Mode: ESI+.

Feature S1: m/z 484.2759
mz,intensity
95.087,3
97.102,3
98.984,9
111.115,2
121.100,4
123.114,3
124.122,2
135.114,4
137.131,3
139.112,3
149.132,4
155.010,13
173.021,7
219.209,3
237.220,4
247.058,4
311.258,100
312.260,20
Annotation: A weak lead: LPG 16:1, C22H43O9P, [M+H]+. The selected precursor is its M+1 isotope peak. RT 6.3 min.

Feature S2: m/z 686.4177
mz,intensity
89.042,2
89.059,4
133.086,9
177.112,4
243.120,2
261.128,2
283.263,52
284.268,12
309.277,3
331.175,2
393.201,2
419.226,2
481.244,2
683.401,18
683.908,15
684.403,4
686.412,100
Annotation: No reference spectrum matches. Formula: undetermined. By mass alone: 89.059 C4H9O2+. RT 7.5 min.

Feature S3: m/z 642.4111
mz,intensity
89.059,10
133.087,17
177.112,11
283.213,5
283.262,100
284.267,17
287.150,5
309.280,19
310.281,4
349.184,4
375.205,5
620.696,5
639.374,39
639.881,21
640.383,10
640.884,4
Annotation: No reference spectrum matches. Formula: undetermined. By mass alone: 89.059 C4H9O2+. RT 7.5 min.

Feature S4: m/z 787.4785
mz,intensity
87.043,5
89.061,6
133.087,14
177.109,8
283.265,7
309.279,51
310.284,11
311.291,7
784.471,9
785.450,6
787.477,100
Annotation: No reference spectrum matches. Formula: undetermined. By mass alone: 87.043 C4H7O2+. RT 7.7 min.

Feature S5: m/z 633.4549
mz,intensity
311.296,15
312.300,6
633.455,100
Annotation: Best ion formula, uncertain: C34H65O10+. A better scan would help confirm this. RT 8.0 min.
Peak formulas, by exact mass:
311.296: C20H39O2+
633.455: C34H65O10+ precursor
Chance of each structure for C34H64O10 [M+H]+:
CCCCCCCCCCCCCCCCCC(=O)OCCOCCOCCOCCOCCOC(=O)CCCCC(=O)O, p=0.21
none of these, p=0.79

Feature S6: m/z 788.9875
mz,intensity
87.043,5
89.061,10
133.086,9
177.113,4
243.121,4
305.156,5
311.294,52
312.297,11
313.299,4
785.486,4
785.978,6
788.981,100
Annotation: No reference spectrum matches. Formula: undetermined. By mass alone: 87.043 C4H7O2+. RT 8.0 min.

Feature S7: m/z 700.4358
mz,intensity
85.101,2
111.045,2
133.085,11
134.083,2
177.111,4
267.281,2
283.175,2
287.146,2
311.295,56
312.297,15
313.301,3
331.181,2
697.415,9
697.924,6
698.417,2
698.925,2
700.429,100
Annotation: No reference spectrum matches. Formula: undetermined. RT 8.1 min.

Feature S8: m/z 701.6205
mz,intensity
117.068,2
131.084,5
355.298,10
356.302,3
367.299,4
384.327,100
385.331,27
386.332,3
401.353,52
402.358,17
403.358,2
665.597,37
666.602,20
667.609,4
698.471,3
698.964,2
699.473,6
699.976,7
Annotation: Best ion formula, uncertain: C44H81N2O4+. RT 9.1 min.
Peak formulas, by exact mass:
355.298: C25H39O+
384.327: C26H42NO+
401.353: C26H45N2O+
665.597: C44H77N2O2+ (2 H2O lost)
666.602: C44H78N2O2+•
Chance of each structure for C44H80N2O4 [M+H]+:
CCCCCCC(O)CCCCCCCCCCC(=O)NCc1cccc(CNC(=O)CCCCCCCCCCC(O)CCCCCC)c1, p=0.28
CCCCCCC(O)CCCCCCCCCCC(=O)NCc1ccc(CNC(=O)CCCCCCCCCCC(O)CCCCCC)cc1, p=0.17
CCCCCCCC(O)CCCCCCCCCC(=O)NCc1cccc(CNC(=O)CCCCCCCCCC(O)CCCCCCC)c1, p=0.03
none of these, p=0.52

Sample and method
Organism: Leptospira
MS platform: maXis
Study design: Three Leptospira strains were grown in two media, a minimal medium and a medium with vitamin B12, to compare their metabolite profiles. Blanks and standard mixes were run alongside the cultures.
Medium: medium with vitamin B12
Method: C18 LC-MS/MS positive mode, maXis
Strain: Manilae
Data set: Leptospira-media-test
Tags: Leptospira media
